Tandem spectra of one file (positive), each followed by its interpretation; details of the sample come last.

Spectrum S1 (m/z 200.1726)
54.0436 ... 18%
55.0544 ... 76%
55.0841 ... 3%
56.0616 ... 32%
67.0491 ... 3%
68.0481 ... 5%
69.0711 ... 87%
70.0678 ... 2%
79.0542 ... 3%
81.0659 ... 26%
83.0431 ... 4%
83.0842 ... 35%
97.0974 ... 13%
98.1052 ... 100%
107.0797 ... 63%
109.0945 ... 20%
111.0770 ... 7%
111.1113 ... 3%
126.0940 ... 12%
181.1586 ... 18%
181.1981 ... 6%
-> Tentative composition C12H23O2+. What was isolated is the M+1 isotope of that ion. RT = 24.9 min

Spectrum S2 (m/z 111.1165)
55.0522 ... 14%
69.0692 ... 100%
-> Ion formula C8H15+; adduct and structure open. Confidence 1.00. RT = 24.7 min.
Peak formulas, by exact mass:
69.0692 C5H9+

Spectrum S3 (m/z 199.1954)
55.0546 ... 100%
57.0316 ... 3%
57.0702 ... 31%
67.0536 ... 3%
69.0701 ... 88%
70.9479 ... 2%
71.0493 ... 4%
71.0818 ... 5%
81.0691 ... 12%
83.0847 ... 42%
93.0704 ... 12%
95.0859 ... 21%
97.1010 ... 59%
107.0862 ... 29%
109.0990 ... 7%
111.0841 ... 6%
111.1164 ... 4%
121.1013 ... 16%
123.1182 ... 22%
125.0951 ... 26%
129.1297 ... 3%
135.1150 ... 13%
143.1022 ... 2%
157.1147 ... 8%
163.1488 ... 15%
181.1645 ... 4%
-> Formula: undetermined. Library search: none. RT = 24.6 min

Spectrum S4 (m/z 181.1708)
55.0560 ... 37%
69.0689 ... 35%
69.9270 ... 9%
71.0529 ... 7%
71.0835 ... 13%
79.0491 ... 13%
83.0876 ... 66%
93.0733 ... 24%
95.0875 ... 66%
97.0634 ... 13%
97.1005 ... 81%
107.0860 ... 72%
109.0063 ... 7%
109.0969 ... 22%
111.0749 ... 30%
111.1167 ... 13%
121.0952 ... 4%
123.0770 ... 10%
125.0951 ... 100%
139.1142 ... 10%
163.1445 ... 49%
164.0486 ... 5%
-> Low-mass fragments fit 111.1167 C8H15+, 107.0860 C8H11+, 97.1005 C7H13+, 69.0689 C5H9+, 55.0560 C4H7+. Formula: undetermined. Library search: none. RT = 24.6 min

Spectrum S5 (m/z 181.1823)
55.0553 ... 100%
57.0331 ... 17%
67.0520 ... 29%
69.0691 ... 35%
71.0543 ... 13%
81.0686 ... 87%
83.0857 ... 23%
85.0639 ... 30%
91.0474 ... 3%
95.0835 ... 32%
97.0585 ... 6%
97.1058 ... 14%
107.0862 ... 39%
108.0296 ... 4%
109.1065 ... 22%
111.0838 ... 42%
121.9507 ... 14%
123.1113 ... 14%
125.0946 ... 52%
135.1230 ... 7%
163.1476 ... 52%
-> Formula: undetermined. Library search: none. RT = 24.6 min

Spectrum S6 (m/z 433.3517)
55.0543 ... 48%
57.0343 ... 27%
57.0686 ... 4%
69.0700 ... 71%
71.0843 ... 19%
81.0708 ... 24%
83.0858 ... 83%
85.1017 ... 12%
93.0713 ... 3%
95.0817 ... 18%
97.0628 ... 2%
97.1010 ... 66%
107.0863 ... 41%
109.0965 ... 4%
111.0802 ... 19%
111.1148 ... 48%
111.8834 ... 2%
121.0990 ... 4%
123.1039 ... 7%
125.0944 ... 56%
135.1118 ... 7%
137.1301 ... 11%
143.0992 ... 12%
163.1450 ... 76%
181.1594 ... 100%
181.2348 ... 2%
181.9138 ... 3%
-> Low-mass fragments fit 111.1148 C8H15+, 107.0863 C8H11+, 97.1010 C7H13+, 85.1017 C6H13+, 83.0858 C6H11+, 81.0708 C6H9+, 71.0843 C5H11+, 69.0700 C5H9+, 57.0343 C3H5O+, 55.0543 C4H7+. Formula: undetermined. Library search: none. RT = 24.7 min

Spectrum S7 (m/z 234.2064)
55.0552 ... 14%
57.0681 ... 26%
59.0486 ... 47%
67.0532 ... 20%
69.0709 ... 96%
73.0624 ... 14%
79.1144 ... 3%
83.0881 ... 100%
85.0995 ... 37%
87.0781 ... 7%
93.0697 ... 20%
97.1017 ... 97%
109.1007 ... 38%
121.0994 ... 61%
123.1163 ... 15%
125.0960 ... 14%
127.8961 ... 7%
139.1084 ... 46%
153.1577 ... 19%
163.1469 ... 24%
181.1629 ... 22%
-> Ion formula C12H28NO3+; adduct and structure open. A better scan would help confirm this. Confidence 0.92. RT = 24.6 min.
Possible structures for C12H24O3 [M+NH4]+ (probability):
13% 3-hydroxylauric acid, CCCCCCCCCC(O)CC(=O)O
87% none of these
Peak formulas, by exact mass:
55.0552 C4H7+
57.0681 C4H9+
59.0486 C3H7O+
67.0532 C5H7+
69.0709 C5H9+
85.0995 C6H13+
93.0697 C7H9+
97.1017 C7H13+
109.1007 C8H13+
121.0994 C9H13+
123.1163 C9H15+
125.0960 C8H13O+
163.1469 C12H19+

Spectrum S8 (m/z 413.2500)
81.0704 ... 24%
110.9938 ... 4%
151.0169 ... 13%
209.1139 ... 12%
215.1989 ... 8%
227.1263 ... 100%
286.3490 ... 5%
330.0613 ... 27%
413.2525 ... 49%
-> Low-mass fragments fit 81.0704 C6H9+. Tentative formulas, best first: C20H38NaO7+ (78% of fragment height). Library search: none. RT = 24.7 min

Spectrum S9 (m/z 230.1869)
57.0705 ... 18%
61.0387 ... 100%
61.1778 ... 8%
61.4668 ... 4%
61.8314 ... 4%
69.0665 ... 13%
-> Tentative composition C11H24N3O2+. Confidence 0.51. RT = 24.6 min.
Peak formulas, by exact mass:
57.0705 C4H9+

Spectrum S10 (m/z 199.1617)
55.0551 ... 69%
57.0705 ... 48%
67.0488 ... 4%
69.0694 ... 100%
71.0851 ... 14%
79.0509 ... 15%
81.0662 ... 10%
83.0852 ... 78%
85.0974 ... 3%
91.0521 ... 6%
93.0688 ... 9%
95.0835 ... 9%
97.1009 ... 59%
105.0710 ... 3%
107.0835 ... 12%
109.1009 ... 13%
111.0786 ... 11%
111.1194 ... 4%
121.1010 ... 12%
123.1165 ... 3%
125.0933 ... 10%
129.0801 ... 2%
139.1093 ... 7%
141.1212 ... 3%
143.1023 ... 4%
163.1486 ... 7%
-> Formula: undetermined. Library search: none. RT = 24.6 min

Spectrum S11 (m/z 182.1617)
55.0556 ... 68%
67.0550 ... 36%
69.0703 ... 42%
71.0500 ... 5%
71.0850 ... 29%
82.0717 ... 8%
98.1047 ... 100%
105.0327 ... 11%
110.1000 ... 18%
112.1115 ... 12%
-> Low-mass fragments fit 71.0850 C5H11+. Formula: undetermined. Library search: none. RT = 24.6 min

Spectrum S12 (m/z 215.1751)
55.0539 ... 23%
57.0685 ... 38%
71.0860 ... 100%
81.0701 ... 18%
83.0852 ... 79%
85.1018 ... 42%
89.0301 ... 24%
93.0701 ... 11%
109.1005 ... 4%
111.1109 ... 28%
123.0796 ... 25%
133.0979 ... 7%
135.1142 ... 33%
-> Tentative composition C11H23N2O2+. Confidence 0.55. RT = 24.7 min.
Peak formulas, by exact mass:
55.0539 C4H7+
57.0685 C4H9+
71.0860 C5H11+
81.0701 C6H9+
83.0852 C6H11+
85.1018 C6H13+
93.0701 C7H9+
123.0796 C8H11O+
133.0979 C5H13N2O2+
135.1142 C5H15N2O2+

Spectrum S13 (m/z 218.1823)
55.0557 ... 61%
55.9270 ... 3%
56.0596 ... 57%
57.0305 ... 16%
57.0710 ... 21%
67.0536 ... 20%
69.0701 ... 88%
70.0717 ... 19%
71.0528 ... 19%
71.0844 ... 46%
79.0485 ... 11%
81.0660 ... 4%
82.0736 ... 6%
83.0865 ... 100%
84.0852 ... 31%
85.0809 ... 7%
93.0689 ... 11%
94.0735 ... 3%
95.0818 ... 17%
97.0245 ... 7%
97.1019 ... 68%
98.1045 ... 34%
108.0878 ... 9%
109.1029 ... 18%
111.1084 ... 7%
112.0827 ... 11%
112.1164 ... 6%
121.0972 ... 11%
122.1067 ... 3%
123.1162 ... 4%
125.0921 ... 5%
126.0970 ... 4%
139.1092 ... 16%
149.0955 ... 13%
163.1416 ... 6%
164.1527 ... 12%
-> Ion C12H25O3+, likely [M+H]+ of C12H24O3; structure open. What was isolated is the M+1 isotope of that ion. Confidence 0.93. RT = 24.8 min

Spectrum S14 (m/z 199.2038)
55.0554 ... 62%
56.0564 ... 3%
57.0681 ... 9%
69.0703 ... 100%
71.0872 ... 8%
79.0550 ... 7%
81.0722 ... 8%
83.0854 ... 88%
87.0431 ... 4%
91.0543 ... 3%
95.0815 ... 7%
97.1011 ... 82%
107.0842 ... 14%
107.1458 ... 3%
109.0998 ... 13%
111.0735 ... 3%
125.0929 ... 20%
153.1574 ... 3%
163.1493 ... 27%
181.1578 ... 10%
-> Ion C13H27O+, likely [M+H]+ of C13H26O; structure open. Confidence 0.81. RT = 24.6 min.
Peak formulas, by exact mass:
55.0554 C4H7+
57.0681 C4H9+
69.0703 C5H9+
71.0872 C5H11+
83.0854 C6H11+
97.1011 C7H13+
109.0998 C8H13+

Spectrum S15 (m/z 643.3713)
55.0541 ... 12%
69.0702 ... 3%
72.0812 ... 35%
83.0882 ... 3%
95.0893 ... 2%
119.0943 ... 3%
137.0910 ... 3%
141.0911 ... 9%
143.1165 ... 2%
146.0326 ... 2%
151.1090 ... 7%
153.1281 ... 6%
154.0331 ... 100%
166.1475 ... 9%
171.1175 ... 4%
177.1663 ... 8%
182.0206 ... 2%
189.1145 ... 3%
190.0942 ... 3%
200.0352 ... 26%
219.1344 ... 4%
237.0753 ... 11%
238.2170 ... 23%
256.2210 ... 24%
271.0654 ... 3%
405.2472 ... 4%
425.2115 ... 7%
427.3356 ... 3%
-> Low-mass fragments fit 72.0812 C4H10N+, 55.0541 C4H7+. Formula: undetermined. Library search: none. RT = 24.9 min

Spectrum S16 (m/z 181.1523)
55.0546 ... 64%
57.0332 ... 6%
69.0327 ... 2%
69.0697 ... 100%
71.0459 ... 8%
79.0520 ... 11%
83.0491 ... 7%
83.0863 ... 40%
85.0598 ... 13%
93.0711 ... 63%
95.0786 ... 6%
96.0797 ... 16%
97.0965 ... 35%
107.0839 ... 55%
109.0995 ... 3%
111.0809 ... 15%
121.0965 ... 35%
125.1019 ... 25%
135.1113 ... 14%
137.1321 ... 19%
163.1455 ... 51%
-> Losses from the precursor: C2H6O to 135.1113. Low-mass fragments fit 135.1113 C5H15N2O2+. Formula: undetermined. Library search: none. RT = 24.6 min

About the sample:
Sample origin: Streptomyces sp.
Instrument: 6530A Q-TOF LC/MS
Data set: Mexican Actinobacterial Isolates
Accession: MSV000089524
